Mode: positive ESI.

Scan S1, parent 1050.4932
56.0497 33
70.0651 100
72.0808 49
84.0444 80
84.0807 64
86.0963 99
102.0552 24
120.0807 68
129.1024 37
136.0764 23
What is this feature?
Fragments with one fitting formula: 129.1024 C6H13N2O+, 120.0807 C8H10N+, 102.0552 C4H8NO2+, 86.0963 C5H12N+, 84.0807 C5H10N+, 84.0444 C4H6NO+, 72.0808 C4H10N+, 70.0651 C4H8N+, 56.0497 C3H6N+. Possible markers: 120.0807 (phenylalanine immonium), 86.0963 (leucine or isoleucine immonium), 84.0807 (lysine or pipecolate immonium). It comes off at 5.4 min.

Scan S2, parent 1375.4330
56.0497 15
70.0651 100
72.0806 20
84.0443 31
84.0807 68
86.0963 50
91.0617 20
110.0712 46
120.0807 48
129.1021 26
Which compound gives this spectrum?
Fragments with one fitting formula: 129.1021 C6H13N2O+, 120.0807 C8H10N+, 110.0712 C5H8N3+, 86.0963 C5H12N+, 84.0807 C5H10N+, 84.0443 C4H6NO+, 72.0806 C4H10N+, 70.0651 C4H8N+, 56.0497 C3H6N+. Possible markers: 120.0807 (phenylalanine immonium), 110.0712 (histidine immonium), 86.0963 (leucine or isoleucine immonium). It comes off at 5.4 min.

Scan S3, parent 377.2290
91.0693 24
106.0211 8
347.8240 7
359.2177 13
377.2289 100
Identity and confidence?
Likely formula C20H34O5 ([M+Na]+, ion C20H34NaO5+). It comes off at 5.6 min.

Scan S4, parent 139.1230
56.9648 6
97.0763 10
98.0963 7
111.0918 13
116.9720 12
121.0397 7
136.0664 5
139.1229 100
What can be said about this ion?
The ion is C8H15N2+. It comes off at 5.8 min.

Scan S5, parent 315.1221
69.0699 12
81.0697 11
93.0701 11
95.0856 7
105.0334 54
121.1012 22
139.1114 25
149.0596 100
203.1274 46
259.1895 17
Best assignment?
Tentatively Diethylene glycol dibenzoate, O=C(OCCOCCOC(=O)c1ccccc1)c1ccccc1 (C18H18O5, [M+H]+). Confidence 0.61. It comes off at 6.9 min.
Structure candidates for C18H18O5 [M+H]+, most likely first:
Diethylene glycol dibenzoate, O=C(OCCOCCOC(=O)c1ccccc1)c1ccccc1, p=61%
none of these, p=39%
Peaks:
69.0699: C5H9+
81.0697: C6H9+
93.0701: C7H9+
95.0856: C7H11+
105.0334: C7H5O+
121.1012: C9H13+
149.0596: C9H9O2+

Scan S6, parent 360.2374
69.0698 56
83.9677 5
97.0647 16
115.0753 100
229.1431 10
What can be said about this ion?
Tentative composition C18H34NO6+. Confidence 0.67. It comes off at 6.9 min.
Structure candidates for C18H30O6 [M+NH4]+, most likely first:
1,8,15-trioxacyclohenicosane-2,9,16-trione, O=C1CCCCCOC(=O)CCCCCOC(=O)CCCCCO1, p=19%
CC1CCCC(=O)OC(C)CCCC(=O)OC(C)CCCC(=O)O1, p=12%
none of these, p=69%
Peaks:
69.0698: C5H9+
97.0647: C6H9O+
115.0753: C6H11O2+
229.1431: C12H21O4+

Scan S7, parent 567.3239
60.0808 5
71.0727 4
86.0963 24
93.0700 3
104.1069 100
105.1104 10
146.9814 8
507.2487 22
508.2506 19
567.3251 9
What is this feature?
Tentatively the lipid LPC 20:4 (C28H50NO7P, [M+Na]+). The selected precursor is its M+1 isotope peak. Confidence 0.70. It comes off at 7.4 min.

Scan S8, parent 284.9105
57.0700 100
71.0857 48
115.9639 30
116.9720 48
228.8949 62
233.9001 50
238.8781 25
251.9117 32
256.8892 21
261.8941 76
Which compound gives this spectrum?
Reads as inorganic or metal-containing ion. Confidence 0.80. It comes off at 7.5 min.

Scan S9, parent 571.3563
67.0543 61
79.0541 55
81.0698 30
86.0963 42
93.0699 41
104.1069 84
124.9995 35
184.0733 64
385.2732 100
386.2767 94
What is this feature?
Likely formula C30H52NO7P ([M+H]+, ion C30H53NO7P+). Likely class: Glycerophospholipids. The selected precursor is its M+1 isotope peak. Confidence 0.83. It comes off at 7.6 min.

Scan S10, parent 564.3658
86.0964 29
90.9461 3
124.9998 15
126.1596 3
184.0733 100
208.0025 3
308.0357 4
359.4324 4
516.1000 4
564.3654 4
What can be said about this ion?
Likely the lipid PC 20:1 (C28H54NO8P, [M+H]+). Confidence 0.80. It comes off at 8.0 min.
Peaks:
86.0964: C5H12N+
124.9998: C2H6O4P+
184.0733: C5H15NO4P+
564.3654: C28H55NO8P+ (precursor)

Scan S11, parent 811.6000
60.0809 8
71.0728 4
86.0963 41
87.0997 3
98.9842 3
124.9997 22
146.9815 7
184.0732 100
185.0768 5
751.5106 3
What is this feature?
Tentatively the lipid PC 38:4 (C46H84NO8P, [M+H]+). The selected precursor is its M+1 isotope peak. Confidence 0.60. It comes off at 8.6 min.

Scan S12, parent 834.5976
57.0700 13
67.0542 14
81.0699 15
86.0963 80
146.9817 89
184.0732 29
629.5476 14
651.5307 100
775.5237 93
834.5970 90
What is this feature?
Likely formula C46H86NO8P ([M+Na]+, ion C46H86NNaO8P+). Likely class: Glycerophospholipids. Confidence 0.82. It comes off at 8.6 min.
Peaks:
57.0700: C4H9+
67.0542: C5H7+
81.0699: C6H9+
86.0963: C5H12N+
146.9817: C2H5NaO4P+
775.5237: C43H77NaO8P+
834.5970: C46H86NNaO8P+ (precursor)

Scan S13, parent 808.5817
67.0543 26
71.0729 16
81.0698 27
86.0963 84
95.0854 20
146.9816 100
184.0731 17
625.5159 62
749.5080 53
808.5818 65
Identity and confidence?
Likely formula C44H84NO8P ([M+Na]+, ion C44H84NNaO8P+). Likely class: Glycerophospholipids. Confidence 0.75. It comes off at 9.1 min.
Peaks:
67.0543: C5H7+
81.0698: C6H9+
86.0963: C5H12N+
95.0854: C7H11+
146.9816: C2H5NaO4P+
749.5080: C41H75NaO8P+
808.5818: C44H84NNaO8P+ (precursor)

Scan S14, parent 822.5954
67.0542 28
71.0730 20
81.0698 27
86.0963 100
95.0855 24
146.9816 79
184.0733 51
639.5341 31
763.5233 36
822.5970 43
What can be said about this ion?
Tentative composition C45H86NNaO8P+. It comes off at 9.5 min.
Peaks:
67.0542: C5H7+
81.0698: C6H9+
86.0963: C5H12N+
95.0855: C7H11+
146.9816: C2H5NaO4P+
763.5233: C42H77NaO8P+
822.5970: C45H86NNaO8P+ (precursor)

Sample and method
Species: Mus musculus
Mass spectrometer: Q Exactive
Extract: 70% methanol
Material: feces
Genotype: Baat knockout
Data set: BAAT knockout mouse metabolome
